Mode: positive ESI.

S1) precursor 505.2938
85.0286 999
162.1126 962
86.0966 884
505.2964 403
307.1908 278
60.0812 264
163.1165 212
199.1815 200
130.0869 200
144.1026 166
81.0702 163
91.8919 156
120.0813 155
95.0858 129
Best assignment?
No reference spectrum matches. Formula candidates: C24H45N2O7S+, score 0.09. Small ions: 162.1126 C7H16NO3+, 144.1026 C7H14NO2+, 130.0869 C6H12NO2+, 120.0813 C8H10N+, 86.0966 C5H12N+, 85.0286 C4H5O2+, 81.0702 C6H9+, 60.0812 C3H10N+. Often a marker: 120.0813 (phenylalanine immonium), 86.0966 (leucine or isoleucine immonium), 85.0286 (the acylcarnitine marker); isomers are possible. It comes off at 3.4 min.

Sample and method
Organism: Homo sapiens
Instrument: Q Exactive
Study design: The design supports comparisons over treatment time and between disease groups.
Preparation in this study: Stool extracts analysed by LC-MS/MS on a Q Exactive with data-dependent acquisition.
Time: week 2
Material: feces
Clinical group: inflammatory bowel disease
Study: Untargeted Metabolomics Samples UCSD
